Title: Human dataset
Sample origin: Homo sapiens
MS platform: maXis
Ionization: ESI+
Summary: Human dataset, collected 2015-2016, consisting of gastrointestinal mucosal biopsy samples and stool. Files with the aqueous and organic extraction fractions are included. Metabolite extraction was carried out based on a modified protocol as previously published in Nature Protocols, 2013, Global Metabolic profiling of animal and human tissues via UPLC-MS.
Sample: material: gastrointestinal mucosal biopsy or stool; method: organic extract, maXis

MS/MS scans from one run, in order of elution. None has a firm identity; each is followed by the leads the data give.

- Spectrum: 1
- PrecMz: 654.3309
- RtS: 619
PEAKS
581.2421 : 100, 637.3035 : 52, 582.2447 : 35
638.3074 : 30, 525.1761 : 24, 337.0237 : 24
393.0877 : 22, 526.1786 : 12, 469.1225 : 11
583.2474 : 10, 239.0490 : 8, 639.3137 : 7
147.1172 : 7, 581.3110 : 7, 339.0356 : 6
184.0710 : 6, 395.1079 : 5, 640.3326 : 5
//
Best ion formula, uncertain: C33H54NO8P2+. The call may need more than this one scan. (p = 0.58).
Assigned peaks: 147.1172 C11H15+; 525.1761 C25H35O8P2+; 581.2421 C29H43O8P2+ (C4H11N lost); 581.3110 C31H51O6P2+ (C2H3NO2 lost); 637.3035 C33H51O8P2+ (NH3 lost)

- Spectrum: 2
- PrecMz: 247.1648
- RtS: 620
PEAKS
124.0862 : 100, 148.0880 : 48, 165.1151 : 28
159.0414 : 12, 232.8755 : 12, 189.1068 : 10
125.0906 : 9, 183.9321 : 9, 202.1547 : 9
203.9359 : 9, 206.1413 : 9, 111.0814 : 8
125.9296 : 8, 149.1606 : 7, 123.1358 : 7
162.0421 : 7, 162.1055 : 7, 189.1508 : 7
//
Best ion formula, uncertain: C11H23N2O4+. Some main peaks are unassigned, so the spectrum may be mixed.

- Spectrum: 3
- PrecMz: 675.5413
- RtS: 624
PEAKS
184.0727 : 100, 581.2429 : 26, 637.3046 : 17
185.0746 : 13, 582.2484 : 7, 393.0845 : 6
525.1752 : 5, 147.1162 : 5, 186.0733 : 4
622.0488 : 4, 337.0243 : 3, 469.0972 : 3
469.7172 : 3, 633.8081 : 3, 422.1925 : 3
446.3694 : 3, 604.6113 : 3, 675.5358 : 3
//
Likely the lipid SM 32:1;O2 (C37H75N2O6P, [M+H]+). (p = 0.84).
Assigned peaks: 147.1162 C11H15+; 675.5358 C37H76N2O6P+ precursor

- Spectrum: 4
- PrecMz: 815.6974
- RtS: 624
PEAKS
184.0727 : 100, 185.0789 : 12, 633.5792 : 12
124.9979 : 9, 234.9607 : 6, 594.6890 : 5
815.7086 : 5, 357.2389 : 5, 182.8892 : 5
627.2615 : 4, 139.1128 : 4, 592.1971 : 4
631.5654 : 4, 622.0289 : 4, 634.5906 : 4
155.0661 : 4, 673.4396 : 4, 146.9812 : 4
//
Ion C47H96N2O6P+, likely [M+H]+ of C47H95N2O6P; structure open. (p = 0.90).
Assigned peaks: 124.9979 C4HN2O3+

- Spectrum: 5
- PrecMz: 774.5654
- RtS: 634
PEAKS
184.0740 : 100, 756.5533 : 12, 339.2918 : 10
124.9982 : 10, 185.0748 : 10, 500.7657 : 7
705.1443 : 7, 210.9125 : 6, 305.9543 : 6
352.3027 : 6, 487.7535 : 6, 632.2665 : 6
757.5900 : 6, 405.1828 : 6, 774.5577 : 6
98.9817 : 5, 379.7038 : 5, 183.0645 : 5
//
Ion C42H81NO9P+, likely [M+H]+ of C42H80NO9P; structure open. Class: Glycerophospholipids. (p = 0.76).
Assigned peaks: 124.9982 C2H6O4P+; 183.0645 C9H11O4+; 756.5533 C42H79NO8P+ (H2O lost); 774.5577 C42H81NO9P+ precursor

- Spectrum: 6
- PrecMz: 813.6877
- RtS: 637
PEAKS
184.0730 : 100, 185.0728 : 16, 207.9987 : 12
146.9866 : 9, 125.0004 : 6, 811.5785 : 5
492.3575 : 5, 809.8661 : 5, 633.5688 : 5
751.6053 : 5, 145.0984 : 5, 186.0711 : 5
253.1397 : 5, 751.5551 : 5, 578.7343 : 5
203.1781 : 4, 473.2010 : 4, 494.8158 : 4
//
Best ion formula, uncertain: C47H94N2O6P+. (p = 0.56).
Assigned peaks: 125.0004 C2H6O4P+; 203.1781 C15H23+; 207.9987 C5H7NO6P+; 751.6053 C44H84N2O5P+ (C3H10O lost)

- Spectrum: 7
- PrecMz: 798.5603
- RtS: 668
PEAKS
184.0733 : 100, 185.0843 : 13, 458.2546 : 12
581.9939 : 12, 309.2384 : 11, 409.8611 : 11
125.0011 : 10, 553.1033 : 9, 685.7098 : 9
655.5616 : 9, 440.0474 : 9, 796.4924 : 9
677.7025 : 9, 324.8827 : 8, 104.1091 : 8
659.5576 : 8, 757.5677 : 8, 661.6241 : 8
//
Likely the lipid PC 36:4;O (C44H80NO9P, [M+H]+). (p = 0.76).
Assigned peaks: 655.5616 C43H75O4+; 659.5576 C42H75O5+

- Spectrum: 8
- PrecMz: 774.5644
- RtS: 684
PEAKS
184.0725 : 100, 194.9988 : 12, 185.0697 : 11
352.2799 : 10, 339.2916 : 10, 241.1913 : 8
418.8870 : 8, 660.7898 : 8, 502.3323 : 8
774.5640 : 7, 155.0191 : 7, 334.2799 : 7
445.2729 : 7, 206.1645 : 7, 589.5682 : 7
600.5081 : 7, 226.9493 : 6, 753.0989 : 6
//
Best ion formula, uncertain: C42H81NO9P+. Class: Glycerophospholipids. (p = 0.59).
Assigned peaks: 445.2729 C23H42O6P+; 589.5682 C36H78O3P+; 600.5081 C35H71NO4P+; 774.5640 C42H81NO9P+ precursor

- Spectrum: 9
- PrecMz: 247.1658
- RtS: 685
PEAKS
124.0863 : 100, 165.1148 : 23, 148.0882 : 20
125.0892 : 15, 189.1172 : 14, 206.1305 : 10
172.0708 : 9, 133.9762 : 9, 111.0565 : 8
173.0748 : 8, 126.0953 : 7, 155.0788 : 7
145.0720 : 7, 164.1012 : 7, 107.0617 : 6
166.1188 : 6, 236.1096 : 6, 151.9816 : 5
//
Best ion formula, uncertain: C12H19N6+. The call may need more than this one scan. (p = 0.56).
Assigned peaks: 124.0863 C6H10N3+

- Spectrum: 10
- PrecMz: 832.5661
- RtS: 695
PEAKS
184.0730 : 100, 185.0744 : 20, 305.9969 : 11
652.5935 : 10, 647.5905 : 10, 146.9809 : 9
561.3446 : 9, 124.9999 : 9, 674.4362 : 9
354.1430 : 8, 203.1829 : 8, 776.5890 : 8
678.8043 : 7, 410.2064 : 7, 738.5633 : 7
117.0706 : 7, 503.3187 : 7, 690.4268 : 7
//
Ion C44H83NO11P+, likely [M+H]+ of C44H82NO11P; structure open. (p = 0.76).
Assigned peaks: 117.0706 C9H9+; 124.9999 C2H6O4P+; 410.2064 C21H33NO5P+; 674.4362 C35H65NO9P+; 690.4268 C35H65NO10P+
Ranked candidates for C44H82NO11P [M+H]+: p-isopgf2-pc, CCCCCCCCCCCCCCCC(=O)OCC(COP(=O)([O-])OCC[N+](C)(C)C)OC(=O)CCCC=CCC1C(O)CC(O)C1C=CC(O)CCCCC: 21%; CCCCCCCCCCCCCCCCOCC(COP(=O)([O-])OCC[N+](C)(C)C)OC(=O)CCCC=CCC1C2CC(OO2)C1C=CC(CCCCC)OO: 5%; CCC=CCC(O)C=CC1OC(O)CC(O)C1CC=CCCCC(=O)OC(COCCCCCCCCCCCCCCCC)COP(=O)([O-])OCC[N+](C)(C)C: 4%; none of these: 70%

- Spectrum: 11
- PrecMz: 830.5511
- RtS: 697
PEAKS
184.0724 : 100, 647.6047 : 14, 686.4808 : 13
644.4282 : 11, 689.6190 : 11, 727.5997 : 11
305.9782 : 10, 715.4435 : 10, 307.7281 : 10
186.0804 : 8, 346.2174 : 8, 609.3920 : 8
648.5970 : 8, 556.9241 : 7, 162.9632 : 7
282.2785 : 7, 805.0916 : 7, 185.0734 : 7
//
Tentatively CCCCCCC=CCCCCCCCC(=O)OCC(COP(=O)([O-])OCC[N+](C)(C)C)OC(=O)CCCCCCC1C(=O)CC(O)C1C=CC(O)CCCCC or a related isomer (C44H80NO11P, [M+H]+). (p = 0.50).
Assigned peaks: 282.2785 C18H36NO+; 346.2174 C24H28NO+; 609.3920 C34H58O7P+; 644.4282 C34H63NO8P+

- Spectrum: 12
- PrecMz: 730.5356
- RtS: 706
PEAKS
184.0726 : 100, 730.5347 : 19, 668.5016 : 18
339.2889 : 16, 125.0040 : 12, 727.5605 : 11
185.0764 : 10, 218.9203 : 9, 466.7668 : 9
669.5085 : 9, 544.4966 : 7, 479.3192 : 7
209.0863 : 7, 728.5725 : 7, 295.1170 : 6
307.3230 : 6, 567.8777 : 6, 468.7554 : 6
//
Likely the lipid PC 32:2 (C40H76NO8P, [M+H]+). (p = 0.76).
Assigned peaks: 339.2889 C21H39O3+; 668.5016 C38H71NO6P+ (C2H6O2 lost); 730.5347 C40H77NO8P+ precursor

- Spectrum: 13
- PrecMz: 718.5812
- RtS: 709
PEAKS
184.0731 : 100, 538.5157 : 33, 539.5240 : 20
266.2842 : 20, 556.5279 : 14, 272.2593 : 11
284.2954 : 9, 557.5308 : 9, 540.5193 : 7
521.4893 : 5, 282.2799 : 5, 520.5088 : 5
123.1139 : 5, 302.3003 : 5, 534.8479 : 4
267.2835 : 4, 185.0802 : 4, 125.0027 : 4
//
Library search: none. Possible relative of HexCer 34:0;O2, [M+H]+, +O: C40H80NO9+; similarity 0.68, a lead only. No confident formula. Neutral losses: C6H10O5 to 556.5279, C6H12O6 to 538.5157.

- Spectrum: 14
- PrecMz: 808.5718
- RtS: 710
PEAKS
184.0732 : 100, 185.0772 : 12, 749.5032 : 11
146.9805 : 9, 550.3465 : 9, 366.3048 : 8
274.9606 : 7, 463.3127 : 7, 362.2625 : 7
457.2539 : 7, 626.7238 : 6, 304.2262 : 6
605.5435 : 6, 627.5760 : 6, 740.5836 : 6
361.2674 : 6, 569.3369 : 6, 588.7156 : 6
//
Best ion formula, uncertain: C42H83NO11P+. (p = 0.56).
Assigned peaks: 304.2262 C19H30NO2+; 457.2539 C20H42O9P+; 550.3465 C27H53NO8P+
Ranked candidates for C42H82NO11P [M+H]+: CCCCCCCCCCCCCCCC(=O)OCC(COP(=O)([O-])OCC[N+](C)(C)C)OC(=O)CCCCCCCC1OOC(CCCCCCCC)O1: 40%; none of these: 60%

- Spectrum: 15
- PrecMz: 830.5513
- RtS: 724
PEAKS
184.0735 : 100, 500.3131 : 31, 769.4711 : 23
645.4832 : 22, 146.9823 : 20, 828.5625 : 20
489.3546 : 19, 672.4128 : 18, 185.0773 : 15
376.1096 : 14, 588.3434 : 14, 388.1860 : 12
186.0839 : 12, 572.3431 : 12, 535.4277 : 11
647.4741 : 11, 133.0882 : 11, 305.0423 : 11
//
Best ion formula, uncertain: C44H81NO11P+. (p = 0.76).
Assigned peaks: 388.1860 C18H31NO6P+; 489.3546 C30H49O5+; 500.3131 C26H47NO6P+; 535.4277 C33H60O3P+

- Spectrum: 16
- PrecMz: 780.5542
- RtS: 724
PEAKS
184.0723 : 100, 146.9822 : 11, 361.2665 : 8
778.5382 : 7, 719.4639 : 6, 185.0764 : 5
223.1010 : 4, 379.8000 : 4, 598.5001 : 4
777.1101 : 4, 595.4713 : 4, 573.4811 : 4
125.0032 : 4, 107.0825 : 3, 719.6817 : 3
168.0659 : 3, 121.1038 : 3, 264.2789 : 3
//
Ion C44H79NO8P+, likely [M+H]+ of C44H78NO8P; structure open. Class: Glycerophospholipids. (p = 0.94)

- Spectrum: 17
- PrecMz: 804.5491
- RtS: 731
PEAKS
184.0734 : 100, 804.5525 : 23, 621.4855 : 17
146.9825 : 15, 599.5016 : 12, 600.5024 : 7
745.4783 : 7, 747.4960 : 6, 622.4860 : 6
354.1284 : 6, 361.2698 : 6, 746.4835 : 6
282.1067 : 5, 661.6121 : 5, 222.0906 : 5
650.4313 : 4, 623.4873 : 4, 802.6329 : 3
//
Likely the lipid PC 38:7 (C46H78NO8P, [M+H]+). (p = 0.88).
Assigned peaks: 146.9825 C4H4O4P+; 222.0906 C15H12NO+; 361.2698 C23H37O3+; 599.5016 C39H67O4+; 745.4783 C43H70O8P+ (C3H9N lost); 747.4960 C43H72O8P+ (C3H7N lost); 804.5525 C46H79NO8P+ precursor

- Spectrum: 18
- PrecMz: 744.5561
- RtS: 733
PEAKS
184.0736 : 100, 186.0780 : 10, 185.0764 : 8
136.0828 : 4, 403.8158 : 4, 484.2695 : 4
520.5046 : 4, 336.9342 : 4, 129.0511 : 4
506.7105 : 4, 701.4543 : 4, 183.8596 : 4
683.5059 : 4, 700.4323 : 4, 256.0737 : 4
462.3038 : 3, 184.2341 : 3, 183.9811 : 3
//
Best ion formula, uncertain: C41H79NO8P+. Class: Glycerophospholipids. (p = 0.86).
Assigned peaks: 520.5046 C34H66NO2+

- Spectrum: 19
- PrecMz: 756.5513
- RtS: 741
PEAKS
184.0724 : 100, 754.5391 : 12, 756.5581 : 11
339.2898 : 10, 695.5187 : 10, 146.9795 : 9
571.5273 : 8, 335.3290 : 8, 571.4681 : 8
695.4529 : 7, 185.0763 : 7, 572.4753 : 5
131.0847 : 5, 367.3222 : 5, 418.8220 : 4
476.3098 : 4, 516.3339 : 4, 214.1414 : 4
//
Ion C42H79NO8P+, likely [M+H]+ of C42H78NO8P; structure open. Class: Glycerophospholipids. (p = 0.99).
Assigned peaks: 131.0847 C10H11+; 214.1414 C11H20NO3+; 335.3290 C23H43O+; 339.2898 C21H39O3+; 476.3098 C24H47NO6P+; 571.4681 C37H63O4+; 571.5273 C35H71O5+; 572.4753 C33H67NO4P+; 756.5581 C42H79NO8P+ precursor

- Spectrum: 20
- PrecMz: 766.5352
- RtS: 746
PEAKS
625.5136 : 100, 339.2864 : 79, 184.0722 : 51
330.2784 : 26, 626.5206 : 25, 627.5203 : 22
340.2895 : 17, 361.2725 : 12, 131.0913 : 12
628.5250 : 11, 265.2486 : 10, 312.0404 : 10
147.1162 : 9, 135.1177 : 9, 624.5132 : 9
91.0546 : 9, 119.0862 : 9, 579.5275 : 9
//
Composition C43H77NO8P+; not identified further. Class: Glycerophospholipids. (p = 0.99).
Assigned peaks: 91.0546 C7H7+; 119.0862 C9H11+; 135.1177 C10H15+; 147.1162 C11H15+; 330.2784 C22H36NO+; 339.2864 C21H39O3+; 361.2725 C23H37O3+; 626.5206 C37H73NO4P+

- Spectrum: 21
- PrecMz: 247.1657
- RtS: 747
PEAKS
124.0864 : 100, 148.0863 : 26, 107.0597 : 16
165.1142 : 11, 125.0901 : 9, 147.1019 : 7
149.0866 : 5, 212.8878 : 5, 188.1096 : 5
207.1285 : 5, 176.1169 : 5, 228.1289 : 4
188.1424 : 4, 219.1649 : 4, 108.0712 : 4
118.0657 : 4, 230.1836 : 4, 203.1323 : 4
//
Possibly a dimer of the ion at 124.0864. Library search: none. No confident formula.

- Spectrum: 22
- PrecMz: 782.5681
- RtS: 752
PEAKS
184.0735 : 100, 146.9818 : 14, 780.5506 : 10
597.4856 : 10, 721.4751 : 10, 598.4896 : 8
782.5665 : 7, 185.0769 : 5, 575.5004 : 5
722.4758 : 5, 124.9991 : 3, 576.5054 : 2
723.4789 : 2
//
Best ion formula, uncertain: C44H81NO8P+. (p = 0.70).
Assigned peaks: 575.5004 C37H67O4+; 598.4896 C35H69NO4P+; 782.5665 C44H81NO8P+ precursor

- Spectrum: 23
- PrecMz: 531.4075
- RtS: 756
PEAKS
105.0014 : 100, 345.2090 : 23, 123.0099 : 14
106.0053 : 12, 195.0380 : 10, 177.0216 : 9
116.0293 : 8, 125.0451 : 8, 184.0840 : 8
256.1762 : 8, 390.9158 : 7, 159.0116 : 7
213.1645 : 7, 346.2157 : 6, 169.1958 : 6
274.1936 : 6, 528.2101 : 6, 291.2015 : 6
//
Likely CCCCCCCCCCCCOC(=O)CCSCCC(=O)OCCCCCCC(O)CCCCC or a close isomer (C30H58O5S, [M+H]+). Class: Carboxylic acids and derivatives. (p = 0.84).
Assigned peaks: 105.0014 C3H5O2S+; 123.0099 C3H7O3S+; 125.0451 C3H9O5+; 159.0116 C6H7O3S+; 169.1958 C12H25+; 177.0216 C6H9O4S+; 213.1645 C16H21+; 345.2090 C18H33O4S+
Ranked candidates for C30H58O5S [M+H]+: Didodecyl 3,3'-sulphinylbispropionate, CCCCCCCCCCCCOC(=O)CC[S+]([O-])CCC(=O)OCCCCCCCCCCCC: 30%; CCCCCCCCCCCCOC(=O)CCSCCC(=O)OCCCCCCC(O)CCCCC: 10%; CCCCCCCCCCCCOC(=O)CCSCC(O)C(=O)OCCCCCCCCCCCC: 5%; CCCCCCCCCCCCOC(=O)CCSCCC(=O)OCCCCCCCCCCCCO (in silico): 4%; none of these: 51%

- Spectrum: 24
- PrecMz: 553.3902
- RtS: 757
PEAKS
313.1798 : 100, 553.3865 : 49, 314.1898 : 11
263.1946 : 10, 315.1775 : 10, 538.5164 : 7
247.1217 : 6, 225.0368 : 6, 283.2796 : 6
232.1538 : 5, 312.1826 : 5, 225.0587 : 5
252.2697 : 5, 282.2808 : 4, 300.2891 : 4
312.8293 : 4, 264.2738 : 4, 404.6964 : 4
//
Best ion formula, uncertain: C30H58NaO5S+. This scan alone may not settle the call. (p = 0.69).
Ranked candidates for C30H58O5S [M+Na]+: Didodecyl 3,3'-sulphinylbispropionate, CCCCCCCCCCCCOC(=O)CC[S+]([O-])CCC(=O)OCCCCCCCCCCCC: 24%; none of these: 76%

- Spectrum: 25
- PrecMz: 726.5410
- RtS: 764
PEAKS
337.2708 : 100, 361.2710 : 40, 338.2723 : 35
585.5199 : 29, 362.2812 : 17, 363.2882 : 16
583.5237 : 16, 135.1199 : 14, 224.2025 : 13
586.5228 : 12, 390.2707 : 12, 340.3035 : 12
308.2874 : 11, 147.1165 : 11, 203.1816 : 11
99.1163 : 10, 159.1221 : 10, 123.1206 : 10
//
Best ion formula, uncertain: C41H77NO7P+. Class: Glycerophospholipids. (p = 0.89).
Assigned peaks: 99.1163 C7H15+; 147.1165 C11H15+; 337.2708 C21H37O3+; 361.2710 C23H37O3+; 363.2882 C23H39O3+; 585.5199 C39H69O3+
